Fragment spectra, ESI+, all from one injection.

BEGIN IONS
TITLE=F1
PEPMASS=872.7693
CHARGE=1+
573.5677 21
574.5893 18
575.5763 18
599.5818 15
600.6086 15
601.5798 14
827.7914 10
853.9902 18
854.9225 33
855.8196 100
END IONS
Fragments: 600.6086 C41H78NO+, 575.5763 C39H75O2+. Ion formula probably C55H102NO6+. RT = 68.6 min

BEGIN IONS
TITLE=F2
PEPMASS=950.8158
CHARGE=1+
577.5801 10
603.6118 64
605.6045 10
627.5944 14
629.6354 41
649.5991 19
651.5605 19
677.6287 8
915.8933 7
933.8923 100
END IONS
Ion formula probably C59H109NNaO6+. This ion alone may not settle the call. RT = 70.5 min

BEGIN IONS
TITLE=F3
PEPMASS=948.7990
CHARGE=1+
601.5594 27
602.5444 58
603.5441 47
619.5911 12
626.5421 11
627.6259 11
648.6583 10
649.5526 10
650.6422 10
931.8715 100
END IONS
Ion formula probably C61H106NO6+. Likely class: Glycerolipids. (p = 0.76). RT = 69.0 min

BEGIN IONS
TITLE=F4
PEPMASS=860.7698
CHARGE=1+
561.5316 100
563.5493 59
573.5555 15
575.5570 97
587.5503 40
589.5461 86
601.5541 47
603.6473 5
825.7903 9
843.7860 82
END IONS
Fragment formulas: 603.6473 C42H83O+, 601.5541 C40H73O3+. Ion formula probably C54H102NO6+. RT = 69.8 min

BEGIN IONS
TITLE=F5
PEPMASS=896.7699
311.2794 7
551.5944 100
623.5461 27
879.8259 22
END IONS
Ion formula probably C57H102NO6+. RT = 69.9 min

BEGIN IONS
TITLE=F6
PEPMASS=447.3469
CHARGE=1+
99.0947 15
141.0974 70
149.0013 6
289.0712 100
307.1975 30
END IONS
Ion formula probably C28H47O4+. Some main peaks are unassigned, so the spectrum may be mixed. RT = 66.3 min

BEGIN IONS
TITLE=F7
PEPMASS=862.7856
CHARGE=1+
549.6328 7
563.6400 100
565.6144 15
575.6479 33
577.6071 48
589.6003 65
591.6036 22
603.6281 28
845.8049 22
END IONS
Fragments: 575.6479 C41H83+, 549.6328 C39H81+. Ion formula probably C54H104NO6+. RT = 70.5 min

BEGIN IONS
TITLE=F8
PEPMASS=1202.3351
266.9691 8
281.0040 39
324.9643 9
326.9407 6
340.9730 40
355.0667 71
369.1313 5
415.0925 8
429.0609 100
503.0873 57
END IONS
Likely siloxane background ion. A better scan would help confirm this. (p = 0.93). RT = 69.1 min

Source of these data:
Source: Mus musculus
Acquired on: LTQ Orbitrap Velos Pro
Preparation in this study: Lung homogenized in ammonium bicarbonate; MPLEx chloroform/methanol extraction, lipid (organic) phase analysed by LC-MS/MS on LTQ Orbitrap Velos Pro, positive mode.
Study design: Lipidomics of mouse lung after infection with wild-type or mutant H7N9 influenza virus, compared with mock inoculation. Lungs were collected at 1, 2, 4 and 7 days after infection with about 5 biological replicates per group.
Sample metadata: time: 7 days; treatment: mock inoculation (PBS); material: lung; method: lipidomics LC-MS/MS positive mode, LTQ Orbitrap Velos Pro
Dataset: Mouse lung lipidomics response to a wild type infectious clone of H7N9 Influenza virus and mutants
Keywords: omics, lipidomics, H7N9
